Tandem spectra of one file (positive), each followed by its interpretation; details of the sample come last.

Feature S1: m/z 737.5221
"111.027","10"
"127.121","10" C7H15N2+
"146.981","13"
"164.008","17" C4H7NO4P+
"175.096","12" C8H15O4+
"178.111","9"
"184.072","100" C5H15NO4P+
"221.137","8"
"226.956","13"
"256.966","9"
"259.168","8" C17H23O2+
"362.923","19"
"512.282","9"
"530.334","8"
"557.442","10"
"557.508","9"
"601.519","15"
"679.458","11"
Identity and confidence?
Ion C41H74N2O7P+, likely [M+H]+ of C41H73N2O7P; structure open. RT 2273 s.

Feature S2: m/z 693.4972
"158.962","12"
"165.094","12"
"167.975","14"
"171.141","12"
"184.075","35"
"226.953","26"
"308.296","16" C20H38NO+
"309.277","100" C20H37O2+
"310.282","32"
"327.206","12"
"331.264","12" C22H35O2+
"340.320","14" C21H42NO2+
"385.379","12"
"449.232","12"
"450.372","13"
"510.292","15" C27H45NO6P+
"532.372","16" C28H55NO6P+
"691.446","13"
Annotation?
Ion formula probably C39H70N2O6P+. RT 2286 s.

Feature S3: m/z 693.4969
"145.051","12"
"154.972","14" C2H4O6P+
"184.076","39" C12H10NO+
"217.044","12"
"226.947","37"
"308.281","12"
"309.278","100" C20H37O2+
"310.283","21"
"313.229","14"
"354.891","12"
"357.269","12"
"370.252","13"
"383.361","16" C23H47N2O2+
"385.376","14" C23H49N2O2+
"473.312","14"
"510.272","12"
"514.439","17"
"553.534","16"
What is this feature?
Ion formula probably C39H70N2O6P+. RT 2289 s.

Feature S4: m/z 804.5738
"104.110","8"
"129.982","8"
"146.980","31"
"157.125","9"
"158.964","8"
"164.004","27"
"184.075","100"
"226.955","11"
"313.270","8" C19H37O3+
"362.922","17"
"489.241","10"
"498.884","11"
"519.254","8"
"532.372","24" C28H55NO6P+
"621.488","47"
"622.495","20"
"745.483","45"
"746.490","37" C39H73NO10P+ (C4H10 lost)
What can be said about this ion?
Ion formula probably C43H83NO10P+. RT 2315 s.

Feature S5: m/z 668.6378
"157.125","3"
"226.950","9"
"282.281","3"
"282.729","3"
"283.263","100" C18H35O2+
"284.267","29"
"285.264","4"
"297.235","4"
"309.278","5" C20H37O2+
"311.202","3"
"311.295","86" C20H39O2+
"311.963","3"
"312.296","29"
"313.299","4"
"430.915","7"
"489.357","3"
"532.371","5"
"665.630","3"
What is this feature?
Ion formula probably C45H82NO2+. RT 2320 s.
Chance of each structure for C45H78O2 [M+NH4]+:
CCCCCC=CCC=CCCCCCCCC(=O)OC1CCC2(C)C(CCC3C2CCC2(C)C(C(C)CCCC(C)C)CCC32)C1 (0.28)
CCCCCCC=CCCCCCCCC(=O)OC1CCC2(C)C(=CCC3C2CCC2(C)C(C(C)CCC(CC)C(C)C)CCC32)C1 (0.11)
CCCCCCCCCCCCCCCCC(=O)OC1CCC2(C)C(=CCC3C2CCC2(C)C(C(C)C=CC(C)C(C)C)CCC32)C1 (0.06)
something else (0.55)

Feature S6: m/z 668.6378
"226.952","8"
"228.064","3"
"270.169","3"
"283.262","96" C18H35O2+
"284.266","26"
"285.276","4"
"309.279","6" C20H37O2+
"310.282","7"
"311.294","100" C20H39O2+
"312.299","27"
"313.298","5"
"356.312","3"
"430.908","5"
"471.297","3"
"532.381","6"
"533.377","3"
"536.306","6"
"666.639","5"
Best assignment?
Ion formula probably C45H82NO2+. RT 2321 s.
Chance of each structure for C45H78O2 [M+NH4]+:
CCCCCC=CCC=CCCCCCCCC(=O)OC1CCC2(C)C(CCC3C2CCC2(C)C(C(C)CCCC(C)C)CCC32)C1 (0.28)
CCCCCCC=CCCCCCCCC(=O)OC1CCC2(C)C(=CCC3C2CCC2(C)C(C(C)CCC(CC)C(C)C)CCC32)C1 (0.11)
CCCCCCCCCCCCCCCCC(=O)OC1CCC2(C)C(=CCC3C2CCC2(C)C(C(C)C=CC(C)C(C)C)CCC32)C1 (0.06)
something else (0.55)

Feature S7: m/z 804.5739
"146.983","62" C4H4O4P+
"184.073","100"
"185.078","12"
"226.952","35"
"271.291","9"
"294.941","11"
"430.925","10"
"479.311","14" C24H48O7P+
"479.350","9"
"536.326","11"
"548.331","11" C27H51NO8P+
"599.501","12"
"600.508","11" C35H71NO4P+
"621.486","29"
"622.481","32"
"745.477","74"
"746.490","46" C39H73NO10P+ (C4H10 lost)
"747.478","11"
What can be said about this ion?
Ion formula probably C43H83NO10P+. RT 2322 s.

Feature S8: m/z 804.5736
"120.966","12" C2H2O4P+
"146.982","24" C4H4O4P+
"184.074","100"
"185.077","29"
"226.951","26"
"361.290","9"
"363.294","15"
"387.293","13"
"416.290","9"
"430.922","13"
"600.497","13"
"621.487","47"
"622.496","21"
"742.525","9"
"745.480","55"
"746.486","35" C39H73NO10P+ (C4H10 lost)
"747.488","28"
"748.471","10"
Best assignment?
Tentatively the lipid PS 37:1 (C43H82NO10P, [M+H]+). RT 2341 s.

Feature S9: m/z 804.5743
"146.981","37"
"164.007","9"
"184.072","100" C5H15NO4P+
"185.074","14"
"226.951","12"
"313.273","8" C19H37O3+
"362.925","14"
"387.285","10" C25H39O3+
"478.315","8"
"549.314","9" C27H50O9P+
"599.508","12"
"621.483","44"
"622.491","20"
"623.496","10"
"745.477","80"
"746.478","21"
"747.480","13"
"802.558","8"
Best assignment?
Ion formula probably C43H83NO10P+. RT 2359 s.

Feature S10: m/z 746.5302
"120.968","5" C2H2O4P+
"145.999","6" C4H5NO3P+
"146.982","12" C4H4O4P+
"164.008","23"
"184.073","100"
"185.077","15"
"186.076","6"
"279.269","6" C19H35O+
"361.272","16" C23H37O3+
"387.290","15" C25H39O3+
"390.275","11"
"583.509","5" C39H67O3+
"603.536","7" C39H71O4+
"605.550","16" C39H73O4+
"679.423","10"
"680.428","5"
"703.472","11"
"704.468","5"
Which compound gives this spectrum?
Tentatively the lipid PC 32:2;O (C40H76NO9P, [M+H]+). RT 2377 s.

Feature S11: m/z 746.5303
"120.965","8"
"146.982","11" C4H4O4P+
"164.008","25"
"184.074","100"
"185.076","9"
"226.959","5" C4H4O9P+
"279.266","7" C19H35O+
"361.275","13" C23H37O3+
"364.271","6" C18H38NO6+
"387.286","9" C25H39O3+
"605.482","6"
"605.547","22" C39H73O4+
"606.548","9"
"679.418","11"
"684.472","6"
"703.477","11"
"704.468","6"
"705.468","5"
Annotation?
Tentatively the lipid PC 32:2;O (C40H76NO9P, [M+H]+). RT 2379 s.

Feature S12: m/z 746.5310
"146.981","12"
"164.008","35"
"184.073","100"
"185.076","8"
"226.952","5"
"285.222","4" C20H29O+
"361.274","14" C23H37O3+
"374.300","5"
"387.289","9" C25H39O3+
"559.477","7"
"583.512","4" C39H67O3+
"605.477","5" C37H65O6+
"605.552","18" C39H73O4+
"606.555","11"
"607.556","4"
"679.419","15"
"680.418","8"
"703.469","11"
Best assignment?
Ion formula probably C40H77NO9P+. RT 2386 s.

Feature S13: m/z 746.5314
"145.998","10"
"146.983","8" C4H4O4P+
"164.009","36" C4H7NO4P+
"184.073","100"
"185.076","14"
"191.181","5"
"226.951","5"
"361.270","17" C23H37O3+
"387.292","13"
"463.215","6"
"559.478","5"
"603.528","5"
"605.555","17" C39H73O4+
"606.553","12"
"607.545","7"
"609.522","5" C34H74O6P+
"703.469","7"
"704.466","14"
Which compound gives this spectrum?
Tentatively the lipid PC 32:2;O (C40H76NO9P, [M+H]+). RT 2390 s.

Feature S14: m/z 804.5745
"146.982","38" C4H4O4P+
"184.075","100" C12H10NO+
"185.079","13"
"226.954","24"
"362.922","12"
"387.293","12"
"500.300","12" C22H47NO9P+
"545.328","10"
"549.314","14" C27H50O9P+
"599.503","18"
"621.492","74"
"622.492","38"
"661.559","14"
"745.478","84"
"746.488","29" C39H73NO10P+ (C4H10 lost)
"747.495","22"
"758.522","11" C41H77NO9P+ (C2H6O lost)
"766.561","11" C40H81NO10P+ (C3H2 lost)
Which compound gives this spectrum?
Ion formula probably C43H83NO10P+. RT 2394 s.

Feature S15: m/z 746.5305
"120.965","4"
"121.101","4" C9H13+
"146.000","5" C4H5NO3P+
"146.980","6"
"164.008","26"
"184.074","100"
"186.079","5"
"361.273","11" C23H37O3+
"362.283","4"
"373.214","5"
"386.233","4"
"387.291","11"
"390.276","4"
"560.491","4"
"605.554","14" C39H73O4+
"606.555","9"
"703.469","11"
"704.480","4" C37H71NO9P+ (C3H6 lost)
Best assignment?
Tentatively the lipid PC 32:2;O (C40H76NO9P, [M+H]+). RT 2396 s.

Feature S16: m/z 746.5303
"120.967","9" C2H2O4P+
"143.083","4" C11H11+
"145.996","9"
"146.981","9"
"164.009","27" C4H7NO4P+
"184.074","100"
"185.077","5"
"226.951","5"
"339.280","4"
"361.273","10" C23H37O3+
"386.249","6"
"387.288","12" C25H39O3+
"390.274","4"
"463.227","6"
"605.547","14" C39H73O4+
"606.549","7"
"703.463","13"
"704.463","6"
What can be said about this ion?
Tentatively the lipid PC 32:2;O (C40H76NO9P, [M+H]+). RT 2405 s.

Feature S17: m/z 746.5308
"145.996","7"
"146.982","17" C4H4O4P+
"164.009","34" C4H7NO4P+
"184.074","100"
"185.078","6"
"203.181","6" C15H23+
"226.954","16"
"279.265","6" C19H35O+
"361.273","12" C23H37O3+
"364.264","9"
"386.238","7"
"387.288","20" C25H39O3+
"463.218","6"
"605.484","11"
"605.552","22" C39H73O4+
"606.553","6"
"703.470","24"
"704.472","7"
Identity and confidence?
Tentatively the lipid PC 32:2;O (C40H76NO9P, [M+H]+). RT 2408 s.

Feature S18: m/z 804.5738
"146.982","25" C4H4O4P+
"184.073","100"
"185.079","9"
"226.953","14"
"265.970","7" C6H5NO9P+
"279.217","7" C14H31O5+
"354.285","6"
"362.926","21"
"430.907","13"
"469.949","6"
"621.483","40"
"622.490","12"
"623.497","6"
"745.478","26"
"746.481","12"
"747.480","11"
"794.582","7"
"801.580","6"
What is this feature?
Ion formula probably C43H83NO10P+. RT 2414 s.

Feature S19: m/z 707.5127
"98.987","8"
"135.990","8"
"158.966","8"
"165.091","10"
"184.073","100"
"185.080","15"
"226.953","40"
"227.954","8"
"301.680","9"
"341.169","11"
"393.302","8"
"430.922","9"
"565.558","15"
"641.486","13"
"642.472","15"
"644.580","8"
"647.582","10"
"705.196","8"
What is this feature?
Tentatively the lipid SM 35:6;O2 (C40H71N2O6P, [M+H]+). RT 2415 s.

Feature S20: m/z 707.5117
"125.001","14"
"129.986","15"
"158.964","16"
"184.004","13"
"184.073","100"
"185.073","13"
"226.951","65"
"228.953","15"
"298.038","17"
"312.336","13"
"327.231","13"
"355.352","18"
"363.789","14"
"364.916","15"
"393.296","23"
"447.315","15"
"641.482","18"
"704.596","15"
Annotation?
Tentatively the lipid SM 35:6;O2 (C40H71N2O6P, [M+H]+). RT 2416 s.

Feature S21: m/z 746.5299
"120.967","8" C2H2O4P+
"145.998","6" C4H5NO3P+
"146.982","13" C4H4O4P+
"164.008","34" C4H7NO4P+
"184.073","100"
"185.076","10"
"226.949","6"
"265.254","6" C18H33O+
"349.213","9"
"361.270","15" C23H37O3+
"386.241","6"
"387.288","12" C25H39O3+
"605.491","7"
"605.550","25" C39H73O4+
"606.499","7"
"606.549","8"
"703.466","16"
"704.469","14"
What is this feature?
Tentatively the lipid PC 32:2;O (C40H76NO9P, [M+H]+). RT 2425 s.

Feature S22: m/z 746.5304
"120.965","9"
"146.983","16" C4H4O4P+
"164.007","47"
"167.182","7"
"171.118","7" C13H15+
"184.073","100"
"185.076","11"
"226.951","5"
"361.272","8" C23H37O3+
"387.294","19"
"390.270","7"
"605.490","8"
"605.549","15" C39H73O4+
"606.557","7"
"685.414","6"
"703.463","22"
"704.471","9"
"744.503","6"
What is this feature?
Tentatively the lipid PC 32:2;O (C40H76NO9P, [M+H]+). RT 2493 s.

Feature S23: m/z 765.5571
"146.982","77" C4H4O4P+
"164.008","80" C4H7NO4P+
"184.074","100"
"185.079","15"
"226.953","23"
"294.940","10"
"362.928","14"
"523.466","12"
"546.452","10" C34H60NO4+
"627.527","22"
"669.447","26"
"705.476","14" C41H70O7P+ (C2H8N2 lost)
"706.487","15"
"707.497","14" C41H72O7P+ (C2H6N2 lost)
"708.498","15" C40H71NO7P+ (C3H7N lost)
"709.477","11"
"728.518","22"
"729.519","14"
Best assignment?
Ion formula probably C43H78N2O7P+. RT 2544 s.

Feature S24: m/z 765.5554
"117.092","9" C6H13O2+
"120.971","13"
"146.982","43" C4H4O4P+
"164.009","52" C4H7NO4P+
"184.073","100"
"185.077","13"
"195.185","8" C12H23N2+
"226.948","33"
"362.925","18"
"523.480","8"
"524.481","8" C36H62NO+
"545.451","12"
"623.492","8"
"706.482","9" C40H69NO7P+ (C3H9N lost)
"707.491","18" C41H72O7P+ (C2H6N2 lost)
"728.516","32"
"729.528","13" C43H74N2O5P+ (2 H2O lost)
"729.597","9"
What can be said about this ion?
Likely the lipid SM 38:6;O3 (C43H77N2O7P, [M+H]+). RT 2547 s.

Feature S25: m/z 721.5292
"91.055","8" C7H7+
"146.983","17" C4H4O4P+
"161.138","8"
"184.074","100"
"185.077","24"
"203.182","16"
"226.949","16"
"269.230","6"
"279.266","9" C19H35O+
"280.272","9"
"287.238","7" C20H31O+
"361.273","62"
"362.277","19"
"364.262","27"
"371.215","9"
"378.900","7"
"655.462","6" C39H64N2O4P+ (C2H10O2 lost)
"669.445","7"
Identity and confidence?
Tentatively the lipid SM 36:6;O2 (C41H73N2O6P, [M+H]+). RT 2556 s.

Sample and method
Sample origin: Homo sapiens
Instrument: maXis
Method: maXis instrument, HPLC
Clinical group: cystic fibrosis
Material: sputum
Title: CF sputum HPLC CF v non-CF maxis
Keywords: Cystic Fibrosis
